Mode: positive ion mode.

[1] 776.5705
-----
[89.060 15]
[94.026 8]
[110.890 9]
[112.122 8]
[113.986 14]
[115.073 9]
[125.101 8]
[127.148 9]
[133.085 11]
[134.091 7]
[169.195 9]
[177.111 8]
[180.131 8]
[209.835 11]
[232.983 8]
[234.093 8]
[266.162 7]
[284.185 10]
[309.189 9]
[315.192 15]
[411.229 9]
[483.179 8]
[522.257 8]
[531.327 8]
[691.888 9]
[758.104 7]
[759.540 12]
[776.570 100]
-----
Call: Best ion formula, uncertain: C38H82NO14+. This scan alone may not settle the call. Retention time: 6.8 min.

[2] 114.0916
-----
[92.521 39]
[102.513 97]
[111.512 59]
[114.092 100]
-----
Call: The ion is C6H12NO+. This scan alone may not settle the call. Retention time: 6.7 min.

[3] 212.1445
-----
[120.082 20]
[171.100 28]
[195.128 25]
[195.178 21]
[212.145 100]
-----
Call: Best ion formula, uncertain: C15H18N+. This scan alone may not settle the call. Retention time: 6.6 min.

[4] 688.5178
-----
[89.061 13] (C4H9O2+)
[90.063 6]
[99.112 6]
[117.088 7]
[120.993 7]
[131.069 6] (C6H11O3+)
[133.086 22] (C6H13O3+)
[169.194 9] (C12H25+)
[177.113 14] (C8H17O4+)
[201.105 6]
[213.221 6] (C14H29O+)
[258.255 7]
[287.202 6] (C19H27O2+)
[301.275 6] (C18H37O3+)
[303.237 6]
[310.280 6]
[342.169 6]
[383.180 7]
[383.261 6] (C18H39O8+)
[407.276 5]
[469.323 6]
[503.301 6] (C22H47O12+)
[567.357 6]
[583.422 6]
[671.495 17] (C34H71O12+ (loss of NH3))
[672.493 6] (C33H70NO12+ (loss of CH4))
[686.509 6]
[688.518 100] (C34H74NO12+ (precursor))
-----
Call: Best ion formula, uncertain: C34H74NO12+. Retention time: 6.8 min.

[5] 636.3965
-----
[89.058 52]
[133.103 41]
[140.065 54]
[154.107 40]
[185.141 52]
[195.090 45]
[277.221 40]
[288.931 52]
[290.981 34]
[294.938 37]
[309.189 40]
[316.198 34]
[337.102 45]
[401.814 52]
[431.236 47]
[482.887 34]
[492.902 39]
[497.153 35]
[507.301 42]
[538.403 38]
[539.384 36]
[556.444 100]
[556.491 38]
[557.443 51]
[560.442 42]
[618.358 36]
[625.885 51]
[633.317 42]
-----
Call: Best ion formula, uncertain: C28H62NO12S+. This scan alone may not settle the call. Retention time: 6.6 min.

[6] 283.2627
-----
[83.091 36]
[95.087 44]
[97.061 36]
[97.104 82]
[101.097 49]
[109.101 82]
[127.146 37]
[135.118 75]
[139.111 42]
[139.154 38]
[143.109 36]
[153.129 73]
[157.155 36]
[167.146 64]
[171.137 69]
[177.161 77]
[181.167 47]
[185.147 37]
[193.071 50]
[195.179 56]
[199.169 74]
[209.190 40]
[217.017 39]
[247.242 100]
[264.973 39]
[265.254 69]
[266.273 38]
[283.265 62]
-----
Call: The ion is C18H35O2+. Much of the strong signal is not assigned to this ion. Retention time: 6.6 min.

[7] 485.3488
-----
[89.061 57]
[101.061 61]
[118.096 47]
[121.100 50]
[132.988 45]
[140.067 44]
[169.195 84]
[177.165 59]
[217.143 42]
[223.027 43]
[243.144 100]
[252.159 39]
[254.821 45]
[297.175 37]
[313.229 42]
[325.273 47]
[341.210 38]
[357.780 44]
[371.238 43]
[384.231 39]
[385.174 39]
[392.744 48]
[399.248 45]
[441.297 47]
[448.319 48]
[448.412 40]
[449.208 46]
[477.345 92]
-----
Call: Best ion formula, uncertain: C27H49O7+. This ion alone may not settle the call. Much of the strong signal is not assigned to this ion. Retention time: 6.7 min.

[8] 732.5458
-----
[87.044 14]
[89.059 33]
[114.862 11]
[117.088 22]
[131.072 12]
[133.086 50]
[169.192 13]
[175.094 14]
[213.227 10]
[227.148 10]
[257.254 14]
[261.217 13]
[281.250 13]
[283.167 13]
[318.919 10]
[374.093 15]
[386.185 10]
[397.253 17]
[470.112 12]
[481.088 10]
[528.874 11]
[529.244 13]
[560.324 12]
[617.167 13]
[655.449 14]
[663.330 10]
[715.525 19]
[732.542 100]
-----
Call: Ion C36H78NO13+, likely [M+NH4]+ of C36H74O13; structure open. Retention time: 6.8 min.

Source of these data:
Species: Homo sapiens
Mass spectrometer: maXis
Clinical group: healthy
Method: C18 positive ESI, maXis Q-TOF
Material: skin swab, Armpit
Treatment: personal products resumed
Time: week 8
Data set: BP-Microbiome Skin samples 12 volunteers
